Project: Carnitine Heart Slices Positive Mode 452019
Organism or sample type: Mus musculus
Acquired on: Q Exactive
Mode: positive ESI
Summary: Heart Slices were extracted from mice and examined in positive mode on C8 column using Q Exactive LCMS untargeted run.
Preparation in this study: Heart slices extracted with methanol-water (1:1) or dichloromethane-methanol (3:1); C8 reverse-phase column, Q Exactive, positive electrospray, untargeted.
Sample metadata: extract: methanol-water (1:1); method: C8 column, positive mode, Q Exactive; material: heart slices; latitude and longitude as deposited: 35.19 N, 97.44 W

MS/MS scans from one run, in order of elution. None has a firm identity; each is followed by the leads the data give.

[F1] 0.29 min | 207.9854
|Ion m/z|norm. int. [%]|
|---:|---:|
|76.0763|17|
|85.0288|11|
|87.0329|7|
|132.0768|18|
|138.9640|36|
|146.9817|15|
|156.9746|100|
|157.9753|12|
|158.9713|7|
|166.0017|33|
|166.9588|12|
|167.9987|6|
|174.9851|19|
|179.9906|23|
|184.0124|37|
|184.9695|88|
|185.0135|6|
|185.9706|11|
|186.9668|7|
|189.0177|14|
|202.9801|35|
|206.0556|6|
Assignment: Neutral losses: CO to 179.9906. No confident formula. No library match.

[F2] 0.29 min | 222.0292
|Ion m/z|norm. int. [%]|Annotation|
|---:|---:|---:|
|72.0814|13|C4H10N+|
|84.0812|13|C5H10N+|
|84.9117|9||
|86.0969|18|C5H12N+|
|104.1073|100|C5H14NO+ choline|
|105.1107|6||
|139.1230|9||
|156.9747|19||
|162.9556|18|C2H5KO4P+|
|166.0018|32||
|170.9903|8||
|179.9907|10||
|180.9746|6||
|184.0124|39||
|185.0133|6||
|186.0094|7||
|189.0179|20||
|198.0008|8||
|198.9848|12||
|198.9980|12||
|207.0284|14||
|222.0293|26|C5H14KNO4P+ (precursor)|
Assignment: Likely Phosphocholine, C[N+](C)(C)CCOP(=O)([O-])O (C5H14NO4P, [M+K]+).
Structure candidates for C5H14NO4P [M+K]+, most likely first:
  0.71 Phosphocholine, C[N+](C)(C)CCOP(=O)([O-])O
  0.29 other

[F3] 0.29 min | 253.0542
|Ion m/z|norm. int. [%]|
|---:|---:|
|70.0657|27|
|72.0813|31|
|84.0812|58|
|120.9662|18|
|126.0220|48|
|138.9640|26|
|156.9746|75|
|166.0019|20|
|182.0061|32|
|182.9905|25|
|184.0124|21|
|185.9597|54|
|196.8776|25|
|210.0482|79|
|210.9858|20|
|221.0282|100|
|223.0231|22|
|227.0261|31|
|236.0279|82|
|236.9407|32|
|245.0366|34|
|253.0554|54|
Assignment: Neutral losses: NH3 to 236.0279, CH4O to 221.0282, HNCO to 210.0482. Tentative formulas, best first: C7H10N4NaO5+ 0.09. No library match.
